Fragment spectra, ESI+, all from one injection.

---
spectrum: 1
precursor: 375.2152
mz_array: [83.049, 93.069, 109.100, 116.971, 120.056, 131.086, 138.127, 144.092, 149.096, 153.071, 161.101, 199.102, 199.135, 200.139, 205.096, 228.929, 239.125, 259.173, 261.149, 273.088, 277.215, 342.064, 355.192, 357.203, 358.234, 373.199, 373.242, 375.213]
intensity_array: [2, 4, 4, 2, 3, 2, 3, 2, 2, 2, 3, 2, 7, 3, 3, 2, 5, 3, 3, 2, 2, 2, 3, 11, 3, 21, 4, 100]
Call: Tentative composition C20H32NaO5+. This scan alone may not settle the call. It comes off at 3.1 min.

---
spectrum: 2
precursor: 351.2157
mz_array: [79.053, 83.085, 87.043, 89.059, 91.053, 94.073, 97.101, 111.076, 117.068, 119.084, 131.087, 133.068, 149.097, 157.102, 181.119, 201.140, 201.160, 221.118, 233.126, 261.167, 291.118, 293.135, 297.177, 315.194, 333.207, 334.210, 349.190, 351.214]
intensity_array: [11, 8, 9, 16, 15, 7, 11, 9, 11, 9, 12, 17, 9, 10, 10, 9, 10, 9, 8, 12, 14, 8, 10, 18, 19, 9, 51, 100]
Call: Tentative composition C20H31O5+. This scan alone may not settle the call. It comes off at 3.1 min.

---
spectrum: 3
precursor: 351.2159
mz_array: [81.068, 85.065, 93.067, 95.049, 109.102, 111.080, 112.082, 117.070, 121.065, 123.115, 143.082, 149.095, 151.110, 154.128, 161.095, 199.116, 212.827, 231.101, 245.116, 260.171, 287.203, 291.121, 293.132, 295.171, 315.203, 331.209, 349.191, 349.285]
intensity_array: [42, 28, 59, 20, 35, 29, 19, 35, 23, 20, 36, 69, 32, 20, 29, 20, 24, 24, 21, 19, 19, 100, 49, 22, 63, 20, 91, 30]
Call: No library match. No formula scored well. Neutral losses: HF to 331.209. By mass alone: 111.080 C7H11O+, 95.049 C6H7O+, 85.065 C5H9O+. It comes off at 3.2 min.

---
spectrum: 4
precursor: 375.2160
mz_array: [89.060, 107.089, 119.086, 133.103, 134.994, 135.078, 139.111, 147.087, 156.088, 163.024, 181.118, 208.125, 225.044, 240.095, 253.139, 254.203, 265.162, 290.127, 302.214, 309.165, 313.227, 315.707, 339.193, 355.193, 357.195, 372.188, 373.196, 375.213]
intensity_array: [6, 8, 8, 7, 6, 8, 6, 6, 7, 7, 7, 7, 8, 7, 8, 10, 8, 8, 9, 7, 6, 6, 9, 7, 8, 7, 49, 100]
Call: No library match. No formula scored well. Neutral losses: 2 H2O to 339.193. By mass alone: 139.111 C9H15O+, 119.086 C9H11+, 89.060 C4H9O2+. It comes off at 3.2 min.

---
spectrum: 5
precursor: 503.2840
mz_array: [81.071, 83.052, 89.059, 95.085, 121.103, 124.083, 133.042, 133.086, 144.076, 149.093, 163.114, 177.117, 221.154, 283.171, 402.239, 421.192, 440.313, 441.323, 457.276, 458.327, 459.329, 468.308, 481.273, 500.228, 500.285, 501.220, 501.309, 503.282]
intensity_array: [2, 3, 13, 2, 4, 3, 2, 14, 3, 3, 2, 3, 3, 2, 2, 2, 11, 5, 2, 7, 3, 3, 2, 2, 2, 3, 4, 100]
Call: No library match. No formula scored well. Neutral losses: CH2O2 to 457.276. By mass alone: 144.076 C5H10N3O2+, 133.086 C6H13O3+, 95.085 C7H11+, 89.059 C4H9O2+. It comes off at 3.2 min.

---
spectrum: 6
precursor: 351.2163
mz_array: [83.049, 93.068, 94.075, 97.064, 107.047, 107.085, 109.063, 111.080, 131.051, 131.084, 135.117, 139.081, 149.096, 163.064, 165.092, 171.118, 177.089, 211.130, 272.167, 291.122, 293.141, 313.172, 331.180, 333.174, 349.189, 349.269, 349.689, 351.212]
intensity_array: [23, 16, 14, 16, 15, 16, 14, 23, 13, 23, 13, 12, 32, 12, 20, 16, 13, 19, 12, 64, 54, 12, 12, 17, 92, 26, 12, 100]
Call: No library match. No formula scored well. By mass alone: 149.096 C10H13O+, 111.080 C7H11O+, 107.085 C8H11+, 83.049 C5H7O+. It comes off at 3.2 min.

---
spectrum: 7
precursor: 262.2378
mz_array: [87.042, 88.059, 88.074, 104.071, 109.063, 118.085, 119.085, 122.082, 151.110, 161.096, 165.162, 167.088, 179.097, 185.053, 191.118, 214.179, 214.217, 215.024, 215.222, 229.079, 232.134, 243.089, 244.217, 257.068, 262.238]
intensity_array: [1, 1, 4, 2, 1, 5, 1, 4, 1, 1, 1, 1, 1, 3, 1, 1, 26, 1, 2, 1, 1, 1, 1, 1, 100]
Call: Tentative composition C14H32NO3+. This scan alone may not settle the call. It comes off at 3.2 min.
Assigned peaks: m/z 262.238 C14H32NO3+ precursor | m/z 214.217 C13H28NO+ loss of CH4O2 | m/z 214.179 C12H24NO2+ loss of C2H8O | m/z 122.082 C4H12NO3+ loss of C10H20 | m/z 119.085 C9H11+ loss of C5H21NO3 | m/z 118.085 C5H12NO2+ loss of C9H20O | m/z 104.071 C4H10NO2+ loss of C10H22O

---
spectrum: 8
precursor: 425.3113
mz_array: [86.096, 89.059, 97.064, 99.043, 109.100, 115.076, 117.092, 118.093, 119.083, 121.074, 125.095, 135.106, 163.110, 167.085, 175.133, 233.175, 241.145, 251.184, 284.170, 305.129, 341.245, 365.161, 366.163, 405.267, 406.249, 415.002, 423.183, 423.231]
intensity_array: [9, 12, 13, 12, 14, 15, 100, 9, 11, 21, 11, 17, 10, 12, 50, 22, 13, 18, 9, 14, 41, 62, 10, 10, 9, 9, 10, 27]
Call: Tentative composition C21H45O8+. It comes off at 3.2 min.

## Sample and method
Organism or sample type: Homo sapiens
Mass spectrometer: maXis
Preparation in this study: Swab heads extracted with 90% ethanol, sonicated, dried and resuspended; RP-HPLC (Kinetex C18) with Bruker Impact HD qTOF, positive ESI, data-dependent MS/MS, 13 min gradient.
Sample: extract: 90% ethanol; method: RP C18 LC-MS/MS positive, maXis qTOF; material: feces (swab extract)
Project: AMG 500 antibiotics 09222016
